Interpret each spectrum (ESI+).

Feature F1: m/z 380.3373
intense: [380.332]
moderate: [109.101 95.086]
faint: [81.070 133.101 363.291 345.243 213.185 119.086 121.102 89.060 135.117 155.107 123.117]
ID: Fragments with one fitting formula: 155.107 C9H15O2+, 135.117 C10H15+, 133.101 C10H13+, 123.117 C9H15+, 121.102 C9H13+, 119.086 C9H11+, 109.101 C8H13+, 95.086 C7H11+, 89.060 C4H9O2+, 81.070 C6H9+. Retention time: 10.5 min.

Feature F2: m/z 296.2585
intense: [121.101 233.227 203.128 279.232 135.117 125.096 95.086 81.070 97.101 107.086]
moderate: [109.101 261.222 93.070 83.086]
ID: Tentatively the lipid FA 18:3 (C18H30O2, [M+NH4]+). Retention time: 10.4 min.
Assigned peaks: 81.070 C6H9+; 83.086 C6H11+; 93.070 C7H9+; 95.086 C7H11+; 97.101 C7H13+; 107.086 C8H11+; 109.101 C8H13+; 121.101 C9H13+; 125.096 C8H13O+; 135.117 C10H15+; 233.227 C17H29+ (CH5NO2 lost); 261.222 C18H29O+ (H2O + NH3 lost); 279.232 C18H31O2+ (NH3 lost)

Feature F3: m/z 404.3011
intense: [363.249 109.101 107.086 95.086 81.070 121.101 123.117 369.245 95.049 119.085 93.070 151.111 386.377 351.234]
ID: Tentative composition C21H42NO6+. Retention time: 10.3 min.
Assigned peaks: 81.070 C6H9+; 93.070 C7H9+; 95.049 C6H7O+; 95.086 C7H11+; 107.086 C8H11+; 109.101 C8H13+; 119.085 C9H11+; 121.101 C9H13+; 123.117 C9H15+; 151.111 C10H15O+

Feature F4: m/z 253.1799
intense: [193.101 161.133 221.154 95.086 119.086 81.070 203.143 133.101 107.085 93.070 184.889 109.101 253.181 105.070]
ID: Composition C15H25O3+; not identified further. Retention time: 10.3 min.
Assigned peaks: 81.070 C6H9+; 93.070 C7H9+; 95.086 C7H11+; 105.070 C8H9+; 107.085 C8H11+; 109.101 C8H13+; 119.086 C9H11+; 133.101 C10H13+; 161.133 C12H17+ (C3H8O3 lost); 203.143 C14H19O+ (CH6O2 lost); 221.154 C14H21O2+ (CH4O lost); 253.181 precursor

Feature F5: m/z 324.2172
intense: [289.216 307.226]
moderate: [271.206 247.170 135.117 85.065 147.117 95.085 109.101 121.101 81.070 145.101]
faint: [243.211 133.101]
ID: Fragments with one fitting formula: 147.117 C11H15+, 145.101 C11H13+, 135.117 C10H15+, 133.101 C10H13+, 121.101 C9H13+, 109.101 C8H13+, 95.085 C7H11+, 85.065 C5H9O+, 81.070 C6H9+. Retention time: 10.3 min.

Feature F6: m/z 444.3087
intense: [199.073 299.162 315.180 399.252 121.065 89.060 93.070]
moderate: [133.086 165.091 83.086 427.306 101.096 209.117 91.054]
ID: Tentative composition C20H47NO7P+. A better scan would help confirm this. Retention time: 10.5 min.
Assigned peaks: 83.086 C6H11+; 89.060 C4H9O2+; 91.054 C7H7+; 93.070 C7H9+; 101.096 C6H13O+; 121.065 C8H9O+; 133.086 C6H13O3+; 165.091 C10H13O2+; 199.073 C6H16O5P+; 209.117 C12H17O3+; 299.162 C12H28O6P+; 399.252 C18H40O7P+ (C2H7N lost)

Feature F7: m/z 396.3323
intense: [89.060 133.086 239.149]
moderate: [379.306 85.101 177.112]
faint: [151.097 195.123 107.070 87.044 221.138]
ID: Tentatively 2-[2-[2-[2-(2-decoxyethoxy)ethoxy]ethoxy]ethoxy]ethanol, CCCCCCCCCCOCCOCCOCCOCCOCCO or a related isomer (C20H42O6, [M+NH4]+). Likely class: Organooxygen compounds. Retention time: 10.4 min.
Candidates for C20H42O6 [M+NH4]+, with the chance of each: 2-[2-[2-[2-(2-decoxyethoxy)ethoxy]ethoxy]ethoxy]ethanol, CCCCCCCCCCOCCOCCOCCOCCOCCO 0.57; CCCCC(C)CCCCOCCOCCOCCOCCOCCO 0.06; CCCCCC(CCC)COCCOCCOCCOCCOCCO 0.04; something else 0.33
Assigned peaks: 85.101 C6H13+; 89.060 C4H9O2+; 133.086 C6H13O3+; 151.097 C6H15O4+; 177.112 C8H17O4+; 195.123 C8H19O5+; 239.149 C10H23O6+; 379.306 C20H43O6+ (NH3 lost)

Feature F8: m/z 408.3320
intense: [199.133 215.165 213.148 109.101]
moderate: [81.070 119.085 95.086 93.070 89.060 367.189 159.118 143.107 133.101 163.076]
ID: Tentative composition C21H46NO6+. The call may need more than this one scan. Retention time: 10.5 min.
Candidates for C21H42O6 [M+NH4]+, with the chance of each: methyl 2-[2-[2-(2-dodecoxyethoxy)ethoxy]ethoxy]acetate, CCCCCCCCCCCCOCCOCCOCCOCC(=O)OC 0.22; something else 0.78
Assigned peaks: 81.070 C6H9+; 93.070 C7H9+; 95.086 C7H11+; 109.101 C8H13+; 119.085 C9H11+; 133.101 C10H13+; 143.107 C8H15O2+; 159.118 C12H15+; 163.076 C10H11O2+; 199.133 C11H19O3+; 213.148 C12H21O3+; 215.165 C12H23O3+

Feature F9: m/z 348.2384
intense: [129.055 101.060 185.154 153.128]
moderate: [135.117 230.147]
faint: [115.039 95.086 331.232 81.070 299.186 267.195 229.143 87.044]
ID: Tentatively 6-(5-hexoxy-5-oxopentanoyl)oxyhexanoic acid, CCCCCCOC(=O)CCCC(=O)OCCCCCC(=O)O or a related isomer (C17H30O6, [M+NH4]+). Likely class: Fatty Acyls. Retention time: 10.4 min.
Assigned peaks: 81.070 C6H9+; 87.044 C4H7O2+; 95.086 C7H11+; 101.060 C5H9O2+; 115.039 C5H7O3+; 129.055 C6H9O3+; 135.117 C10H15+; 153.128 C10H17O+; 185.154 C11H21O2+; 229.143 C12H21O4+; 267.195 C16H27O3+ (CH7NO3 lost); 299.186 C16H27O5+ (CH7NO lost)

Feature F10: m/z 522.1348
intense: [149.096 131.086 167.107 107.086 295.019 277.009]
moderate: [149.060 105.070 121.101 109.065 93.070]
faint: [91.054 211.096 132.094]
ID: Formula candidates: C18H30NNaO13P+ (100% of fragment height). Fragments with one fitting formula: 167.107 C10H15O2+, 149.096 C10H13O+, 131.086 C10H11+, 121.101 C9H13+, 109.065 C7H9O+, 107.086 C8H11+, 105.070 C8H9+, 93.070 C7H9+, 91.054 C7H7+. Retention time: 10.5 min.

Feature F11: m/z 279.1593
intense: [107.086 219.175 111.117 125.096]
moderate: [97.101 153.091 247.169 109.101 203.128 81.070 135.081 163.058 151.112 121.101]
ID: Tentatively 1-O-methyl 9-O-phenyl nonanedioate, COC(=O)CCCCCCCC(=O)Oc1ccccc1 or a related isomer (C16H22O4, [M+H]+). Retention time: 10.3 min.
Candidates for C16H22O4 [M+H]+, with the chance of each: 1-O-methyl 9-O-phenyl nonanedioate, COC(=O)CCCCCCCC(=O)Oc1ccccc1 0.30; something else 0.70
Assigned peaks: 81.070 C6H9+; 97.101 C7H13+; 107.086 C8H11+; 109.101 C8H13+; 111.117 C8H15+; 121.101 C9H13+; 125.096 C8H13O+; 135.081 C9H11O+; 151.112 C10H15O+; 153.091 C9H13O2+; 203.128 C10H19O4+ (C6H4 lost)

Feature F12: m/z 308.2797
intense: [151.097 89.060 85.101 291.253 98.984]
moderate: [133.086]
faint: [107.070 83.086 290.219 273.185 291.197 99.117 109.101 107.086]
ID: Tentatively 2-[2-(2-decoxyethoxy)ethoxy]ethanol, CCCCCCCCCCOCCOCCOCCO or a related isomer (C16H34O4, [M+NH4]+). Retention time: 10.3 min.
Candidates for C16H34O4 [M+NH4]+, with the chance of each: 2-[2-(2-decoxyethoxy)ethoxy]ethanol, CCCCCCCCCCOCCOCCOCCO 0.55; 2-[2-[2-(8-methylnonoxy)ethoxy]ethoxy]ethanol, CC(C)CCCCCCCOCCOCCOCCO 0.11; something else 0.34
Assigned peaks: 85.101 C6H13+; 107.070 C4H11O3+; 151.097 C6H15O4+; 291.253 C16H35O4+ (NH3 lost)

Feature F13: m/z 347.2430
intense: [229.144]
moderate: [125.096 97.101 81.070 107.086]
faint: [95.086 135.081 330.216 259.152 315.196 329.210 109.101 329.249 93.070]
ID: Likely formula C18H34O6 ([M+H]+, ion C18H35O6+). A better scan would help confirm this. Retention time: 10.4 min.
Candidates for C18H34O6 [M+H]+, with the chance of each: 6-O-[2-(2-hydroxyethoxy)ethyl] 1-O-octyl hexanedioate, CCCCCCCCOC(=O)CCCCC(=O)OCCOCCO 0.22; something else 0.78
Assigned peaks: 81.070 C6H9+; 93.070 C7H9+; 95.086 C7H11+; 97.101 C7H13+; 107.086 C8H11+; 109.101 C8H13+; 125.096 C8H13O+; 135.081 C9H11O+; 229.144 C12H21O4+

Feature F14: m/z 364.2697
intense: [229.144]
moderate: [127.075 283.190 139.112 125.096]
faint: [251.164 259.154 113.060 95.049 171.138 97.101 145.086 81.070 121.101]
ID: Likely formula C18H34O6 ([M+NH4]+, ion C18H38NO6+). Much of the strong signal is not assigned to this ion. Retention time: 10.4 min.

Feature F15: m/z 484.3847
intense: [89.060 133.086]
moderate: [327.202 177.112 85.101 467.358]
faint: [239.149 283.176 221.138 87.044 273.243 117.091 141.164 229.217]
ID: Tentatively CCCCCCCCCCOCCOCCOCCOCCOCCOCCOCCO or a related isomer (C24H50O8, [M+NH4]+). Retention time: 10.4 min.
Candidates for C24H50O8 [M+NH4]+, with the chance of each: CCCCCCCCCCOCCOCCOCCOCCOCCOCCOCCO 0.65; something else 0.35
Assigned peaks: 85.101 C6H13+; 89.060 C4H9O2+; 133.086 C6H13O3+; 177.112 C8H17O4+; 327.202 C14H31O8+; 467.358 C24H51O8+ (NH3 lost)

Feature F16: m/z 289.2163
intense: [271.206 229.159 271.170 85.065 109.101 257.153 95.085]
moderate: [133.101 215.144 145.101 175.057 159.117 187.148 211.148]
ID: Precursor loses H2O to 271.206. Fragments with one fitting formula: 159.117 C12H15+, 145.101 C11H13+, 133.101 C10H13+, 109.101 C8H13+, 95.085 C7H11+, 85.065 C5H9O+. Retention time: 10.3 min.

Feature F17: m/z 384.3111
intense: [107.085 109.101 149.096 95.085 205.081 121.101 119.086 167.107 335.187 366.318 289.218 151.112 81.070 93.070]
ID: Tentative composition C22H42NO4+. Retention time: 10.2 min.
Assigned peaks: 81.070 C6H9+; 93.070 C7H9+; 95.085 C7H11+; 107.085 C8H11+; 109.101 C8H13+; 119.086 C9H11+; 121.101 C9H13+; 149.096 C10H13O+; 151.112 C10H15O+; 167.107 C10H15O2+

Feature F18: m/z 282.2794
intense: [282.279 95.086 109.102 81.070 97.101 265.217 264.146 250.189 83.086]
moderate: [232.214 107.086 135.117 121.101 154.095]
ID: Tentative composition C18H36NO+. Retention time: 10.4 min.

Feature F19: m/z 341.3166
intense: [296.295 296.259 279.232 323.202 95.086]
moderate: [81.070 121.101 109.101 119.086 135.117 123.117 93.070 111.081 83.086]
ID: Formula candidates: C20H41N2O2+ (83% of fragment height). If right, neutral C20H40N2O2, [M+H]+. Assuming C20H41N2O2+: fragments: 296.295 C19H38NO+, 296.259 C18H34NO2+, 135.117 C10H15+, 123.117 C9H15+, 121.101 C9H13+, 119.086 C9H11+, 111.081 C7H11O+, 109.101 C8H13+, 95.086 C7H11+, 93.070 C7H9+, 83.086 C6H11+, 81.070 C6H9+. Precursor loses CH3NO to 296.295, C2H7N to 296.259. Retention time: 10.3 min.

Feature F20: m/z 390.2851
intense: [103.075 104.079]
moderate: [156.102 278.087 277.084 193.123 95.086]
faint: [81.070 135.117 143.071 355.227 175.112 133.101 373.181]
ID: Tentative composition C20H40NO6+. Retention time: 10.5 min.
Assigned peaks: 81.070 C6H9+; 95.086 C7H11+; 103.075 C5H11O2+; 133.101 C10H13+; 135.117 C10H15+; 143.071 C7H11O3+; 156.102 C8H14NO2+; 175.112 C12H15O+; 193.123 C12H17O2+

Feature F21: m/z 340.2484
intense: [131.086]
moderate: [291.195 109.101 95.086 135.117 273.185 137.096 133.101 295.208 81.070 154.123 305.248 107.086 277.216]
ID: Tentative composition C19H34NO4+. Retention time: 10.5 min.
Assigned peaks: 81.070 C6H9+; 95.086 C7H11+; 107.086 C8H11+; 109.101 C8H13+; 131.086 C10H11+; 133.101 C10H13+; 135.117 C10H15+; 137.096 C9H13O+; 154.123 C9H16NO+; 273.185 C18H25O2+ (CH9NO2 lost); 277.216 C18H29O2+ (CH5NO2 lost); 291.195 C18H27O3+ (CH7NO lost)

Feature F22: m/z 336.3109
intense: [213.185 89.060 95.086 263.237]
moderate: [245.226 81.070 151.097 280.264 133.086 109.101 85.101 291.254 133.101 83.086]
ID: Likely formula C18H38O4 ([M+NH4]+, ion C18H42NO4+). Retention time: 10.5 min.
Assigned peaks: 81.070 C6H9+; 83.086 C6H11+; 85.101 C6H13+; 95.086 C7H11+; 109.101 C8H13+; 133.101 C10H13+; 151.097 C6H15O4+; 291.254 C16H35O4+ (C2H7N lost)

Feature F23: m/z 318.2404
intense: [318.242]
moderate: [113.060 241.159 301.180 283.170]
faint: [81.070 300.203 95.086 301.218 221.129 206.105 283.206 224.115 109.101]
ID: Composition C18H33NNaO2+; not identified further. Another ion of the same compound would help confirm this. Retention time: 10.4 min.

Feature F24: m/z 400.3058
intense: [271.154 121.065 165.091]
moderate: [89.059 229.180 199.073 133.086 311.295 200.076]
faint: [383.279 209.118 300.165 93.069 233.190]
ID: Tentatively Triton X-45(n=4), CC(C)(C)CC(C)(C)c1ccc(OCCOCCOCCOCCO)cc1 or a related isomer (C22H38O5, [M+NH4]+). Retention time: 10.5 min.
Candidates for C22H38O5 [M+NH4]+, with the chance of each: Triton X-45(n=4), CC(C)(C)CC(C)(C)c1ccc(OCCOCCOCCOCCO)cc1 0.35; something else 0.65
Assigned peaks: 121.065 C8H9O+; 165.091 C10H13O2+; 209.118 C12H17O3+; 229.180 C13H25O3+; 271.154 C14H23O5+; 311.295 C20H39O2+ (C2H3NO3 lost); 383.279 C22H39O5+ (NH3 lost)

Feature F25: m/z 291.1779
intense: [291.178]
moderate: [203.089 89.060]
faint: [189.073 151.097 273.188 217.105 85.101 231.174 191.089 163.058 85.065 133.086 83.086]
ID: Tentative composition C18H27OS+. A better scan would help confirm this. Retention time: 10.4 min.
Assigned peaks: 83.086 C6H11+; 85.065 C5H9O+; 85.101 C6H13+; 163.058 C10H11S+; 189.073 C12H13S+; 191.089 C12H15S+; 203.089 C13H15S+ (C5H12O lost); 217.105 C14H17S+ (C4H10O lost); 231.174 C16H23O+ (C2H4S lost); 291.178 precursor

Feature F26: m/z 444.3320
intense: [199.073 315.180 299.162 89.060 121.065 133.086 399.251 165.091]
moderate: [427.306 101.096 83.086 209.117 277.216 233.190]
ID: Composition C24H46NO6+; not identified further. Retention time: 10.5 min.
Assigned peaks: 83.086 C6H11+; 101.096 C6H13O+; 121.065 C8H9O+; 165.091 C10H13O2+; 209.117 C12H17O3+; 233.190 C16H25O+; 315.180 C16H27O6+; 427.306 C24H43O6+ (NH3 lost)

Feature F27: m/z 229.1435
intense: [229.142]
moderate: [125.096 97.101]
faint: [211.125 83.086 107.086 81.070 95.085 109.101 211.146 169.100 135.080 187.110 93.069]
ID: Precursor loses C5H8O4 to 97.101, C6H10O4 to 83.086. Fragments with one fitting formula: 125.096 C8H13O+, 107.086 C8H11+, 97.101 C7H13+, 83.086 C6H11+, 81.070 C6H9+. Retention time: 10.4 min.

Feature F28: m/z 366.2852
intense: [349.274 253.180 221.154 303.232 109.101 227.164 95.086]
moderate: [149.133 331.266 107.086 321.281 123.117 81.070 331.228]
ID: Tentative composition C18H40NO6+. Another ion of the same compound would help confirm this. Retention time: 10.3 min.

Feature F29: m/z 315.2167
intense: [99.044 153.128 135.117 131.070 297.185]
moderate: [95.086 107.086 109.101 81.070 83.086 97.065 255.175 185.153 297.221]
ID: Tentative composition C17H31O5+. Retention time: 10.5 min.
Assigned peaks: 81.070 C6H9+; 83.086 C6H11+; 95.086 C7H11+; 97.065 C6H9O+; 99.044 C5H7O2+; 107.086 C8H11+; 109.101 C8H13+; 131.070 C6H11O3+; 135.117 C10H15+; 153.128 C10H17O+; 185.153 C11H21O2+

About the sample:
Source given for the study: environmental samples
Acquired on: Q Exactive
Study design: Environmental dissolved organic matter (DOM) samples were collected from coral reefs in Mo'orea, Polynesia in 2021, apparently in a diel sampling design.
Setting: coral reef
Material: reef water dissolved organic matter
Project: Moorea2021 Diel PearlJam Recharge
Repository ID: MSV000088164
